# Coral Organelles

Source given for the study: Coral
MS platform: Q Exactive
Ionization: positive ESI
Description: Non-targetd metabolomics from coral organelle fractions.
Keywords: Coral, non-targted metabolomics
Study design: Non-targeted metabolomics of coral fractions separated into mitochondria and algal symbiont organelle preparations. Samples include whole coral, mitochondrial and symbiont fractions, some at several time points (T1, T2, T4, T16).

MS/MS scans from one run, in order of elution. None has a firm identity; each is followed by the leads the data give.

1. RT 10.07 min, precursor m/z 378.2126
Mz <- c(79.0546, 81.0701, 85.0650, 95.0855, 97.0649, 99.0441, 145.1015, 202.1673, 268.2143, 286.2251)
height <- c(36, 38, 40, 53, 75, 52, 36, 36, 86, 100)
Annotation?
Tentative composition C17H32NO8+. This scan alone may not settle the call. Estimated probability 0.85.
Annotated peaks: 79.0546 = C6H7+; 81.0701 = C6H9+; 85.0650 = C5H9O+; 95.0855 = C7H11+; 97.0649 = C6H9O+; 99.0441 = C5H7O2+; 145.1015 = C11H13+

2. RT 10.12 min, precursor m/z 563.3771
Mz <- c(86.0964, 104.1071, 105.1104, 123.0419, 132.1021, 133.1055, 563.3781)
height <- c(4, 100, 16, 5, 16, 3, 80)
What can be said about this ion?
Tentatively LDGCC 22:6, CCC=CCC=CCC=CCC=CCC=CCC=CCCC(=O)OCC(O)COC(OCC[N+](C)(C)C)C(=O)[O-] or a related isomer (C32H51NO7, [M+H]+). What was isolated is the M+1 isotope of that ion. Estimated probability 0.60.

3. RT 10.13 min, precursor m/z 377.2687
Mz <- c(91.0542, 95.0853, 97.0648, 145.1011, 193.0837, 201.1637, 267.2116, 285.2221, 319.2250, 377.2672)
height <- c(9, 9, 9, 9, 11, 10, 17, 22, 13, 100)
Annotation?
A weak lead: MG 20:5, C23H36O4, [M+H]+. Estimated probability 0.52.
Annotated peaks: 91.0542 = C7H7+; 95.0853 = C7H11+; 97.0648 = C6H9O+; 145.1011 = C11H13+; 201.1637 = C15H21+; 267.2116 = C20H27+; 285.2221 = C20H29O+; 377.2672 = C23H37O4+ (precursor)

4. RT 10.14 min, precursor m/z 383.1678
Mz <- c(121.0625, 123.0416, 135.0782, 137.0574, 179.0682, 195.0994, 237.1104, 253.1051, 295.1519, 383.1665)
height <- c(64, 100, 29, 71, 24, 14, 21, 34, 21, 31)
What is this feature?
C17H28NaO8+; most likely C17H28O8 as [M+Na]+. No structure assigned. Estimated probability 0.82.
Annotated peaks: 121.0625 = C6H10NaO+; 135.0782 = C7H12NaO+; 137.0574 = C6H10NaO2+; 179.0682 = C8H12NaO3+; 195.0994 = C9H16NaO3+; 237.1104 = C11H18NaO4+; 253.1051 = C11H18NaO5+; 295.1519 = C14H24NaO5+; 383.1665 = C17H28NaO8+ (precursor)

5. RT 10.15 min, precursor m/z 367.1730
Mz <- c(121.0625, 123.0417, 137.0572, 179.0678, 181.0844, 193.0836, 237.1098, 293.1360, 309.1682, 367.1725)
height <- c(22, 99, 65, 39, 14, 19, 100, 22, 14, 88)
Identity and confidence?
C17H28NaO7+; most likely C17H28O7 as [M+Na]+. No structure assigned. Estimated probability 0.84.
Annotated peaks: 121.0625 = C6H10NaO+; 137.0572 = C6H10NaO2+; 179.0678 = C8H12NaO3+; 181.0844 = C8H14NaO3+; 193.0836 = C9H14NaO3+; 237.1098 = C11H18NaO4+; 293.1360 = C14H22NaO5+; 309.1682 = C15H26NaO5+; 367.1725 = C17H28NaO7+ (precursor)

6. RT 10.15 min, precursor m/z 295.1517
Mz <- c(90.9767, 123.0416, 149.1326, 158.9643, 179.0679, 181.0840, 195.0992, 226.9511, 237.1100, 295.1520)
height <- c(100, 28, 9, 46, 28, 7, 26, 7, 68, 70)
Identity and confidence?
Tentative composition C14H24NaO5+. Estimated probability 0.58.
Annotated peaks: 149.1326 = C11H17+; 179.0679 = C8H12NaO3+; 181.0840 = C8H14NaO3+; 195.0992 = C9H16NaO3+; 237.1100 = C11H18NaO4+; 295.1520 = C14H24NaO5+ (precursor)

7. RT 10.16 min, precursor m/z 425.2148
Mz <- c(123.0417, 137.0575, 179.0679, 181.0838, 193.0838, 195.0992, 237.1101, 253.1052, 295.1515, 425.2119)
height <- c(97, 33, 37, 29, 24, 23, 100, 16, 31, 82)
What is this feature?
Ranked ion formulas (unconfirmed): C20H34NaO8+ (score 0.28, explains 100%).

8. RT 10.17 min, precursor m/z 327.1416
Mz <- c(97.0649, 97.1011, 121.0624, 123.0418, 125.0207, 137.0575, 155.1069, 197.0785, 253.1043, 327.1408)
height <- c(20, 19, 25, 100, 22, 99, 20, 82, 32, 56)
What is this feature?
C14H24NaO7+; most likely C14H24O7 as [M+Na]+. No structure assigned. Estimated probability 0.80.
Annotated peaks: 97.0649 = C6H9O+; 97.1011 = C7H13+; 121.0624 = C6H10NaO+; 125.0207 = C4H6NaO3+; 137.0575 = C6H10NaO2+; 155.1069 = C9H15O2+; 197.0785 = C8H14NaO4+; 253.1043 = C11H18NaO5+; 327.1408 = C14H24NaO7+ (precursor)

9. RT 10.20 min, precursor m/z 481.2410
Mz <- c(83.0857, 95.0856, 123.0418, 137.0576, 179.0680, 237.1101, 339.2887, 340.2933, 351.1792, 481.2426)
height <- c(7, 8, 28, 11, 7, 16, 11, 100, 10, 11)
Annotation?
Tentative composition C23H38NaO9+. This scan alone may not settle the call. Much of the strong signal is not assigned to this ion.

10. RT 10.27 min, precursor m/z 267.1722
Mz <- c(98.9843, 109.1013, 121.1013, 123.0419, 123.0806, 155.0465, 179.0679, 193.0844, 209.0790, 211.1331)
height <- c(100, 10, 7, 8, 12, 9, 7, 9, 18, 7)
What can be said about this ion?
C12H28O4P+; most likely C12H27O4P as [M+H]+. No structure assigned. Estimated probability 0.86.
Annotated peaks: 98.9843 = H4O4P+; 109.1013 = C8H13+; 121.1013 = C9H13+; 155.0465 = C4H12O4P+

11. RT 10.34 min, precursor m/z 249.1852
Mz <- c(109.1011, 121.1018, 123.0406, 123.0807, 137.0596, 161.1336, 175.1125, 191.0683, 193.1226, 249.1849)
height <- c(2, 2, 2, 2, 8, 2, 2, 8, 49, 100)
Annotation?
Likely 3',5'-Bis(tert-butyl)-4'-hydroxyacetophenone, CC(=O)c1cc(C(C)(C)C)c(O)c(C(C)(C)C)c1 (C16H24O2, [M+H]+). Estimated probability 0.82.
Annotated peaks: 109.1011 = C8H13+; 121.1018 = C9H13+; 137.0596 = C8H9O2+; 161.1336 = C12H17+; 193.1226 = C12H17O2+ (piece *c1cc(C(C)=O)cc(C(C)(C)C)c1O); 249.1849 = C16H25O2+ (precursor)
Possible structures for C16H24O2 [M+H]+ (probability): 82% 3',5'-Bis(tert-butyl)-4'-hydroxyacetophenone, CC(=O)c1cc(C(C)(C)C)c(O)c(C(C)(C)C)c1; 4% 1-(3,5-dibutyl-4-hydroxyphenyl)ethanone, CCCCc1cc(C(C)=O)cc(CCCC)c1O; 14% something else

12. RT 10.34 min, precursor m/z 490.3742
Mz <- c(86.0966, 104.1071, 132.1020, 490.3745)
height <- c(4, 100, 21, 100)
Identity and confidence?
[M+H]+ of C26H51NO7; probably LDGCC 16:0, CCCCCCCCCCCCCCCC(=O)OCC(O)COC(OCC[N+](C)(C)C)C(=O)[O-] or a near isomer. Estimated probability 0.84.
Annotated peaks: 104.1071 = C5H14NO+; 132.1020 = C6H14NO2+; 490.3745 = C26H52NO7+ (precursor)
Possible structures for C26H51NO7 [M+H]+ (probability): 84% LDGCC 16:0, CCCCCCCCCCCCCCCC(=O)OCC(O)COC(OCC[N+](C)(C)C)C(=O)[O-]; 16% something else

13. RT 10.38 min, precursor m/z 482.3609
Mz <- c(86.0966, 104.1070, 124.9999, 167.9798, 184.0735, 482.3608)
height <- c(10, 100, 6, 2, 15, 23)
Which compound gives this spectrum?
Likely the lipid LPC O-16:0 (C24H52NO6P, [M+H]+). Estimated probability 0.84.
Annotated peaks: 86.0966 = C5H12N+; 104.1070 = C5H14NO+; 124.9999 = C2H6O4P+; 184.0735 = C5H15NO4P+; 482.3608 = C24H53NO6P+ (precursor)

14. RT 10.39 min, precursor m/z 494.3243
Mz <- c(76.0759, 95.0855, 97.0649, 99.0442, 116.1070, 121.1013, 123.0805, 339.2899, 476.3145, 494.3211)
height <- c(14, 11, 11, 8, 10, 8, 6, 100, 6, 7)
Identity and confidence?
C24H49NO7P+; most likely C24H48NO7P as [M+H]+. No structure assigned. Estimated probability 0.92.
Annotated peaks: 76.0759 = C3H10NO+; 95.0855 = C7H11+; 97.0649 = C6H9O+; 99.0442 = C5H7O2+; 116.1070 = C6H14NO+; 121.1013 = C9H13+; 339.2899 = C21H39O3+; 476.3145 = C24H47NO6P+; 494.3211 = C24H49NO7P+ (precursor)
Possible structures for C24H48NO7P [M+H]+ (probability): 9% CCCCCCCCC=CCCCCCCCC(=O)OCC(O)COP(=O)(O)OCCNC (in silico); 6% CCCCCCCCC=CCCCCCCCC(=O)OC(CO)COP(=O)(O)OCCNC (in silico); 85% something else

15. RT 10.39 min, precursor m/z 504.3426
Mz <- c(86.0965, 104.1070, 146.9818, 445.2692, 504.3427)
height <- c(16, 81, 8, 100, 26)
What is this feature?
A weak lead: LPC O-16:0, C24H52NO6P, [M+Na]+. Estimated probability 0.64.
Annotated peaks: 86.0965 = C5H12N+; 104.1070 = C5H14NO+; 146.9818 = C2H5NaO4P+; 445.2692 = C21H43NaO6P+; 504.3427 = C24H52NNaO6P+ (precursor)
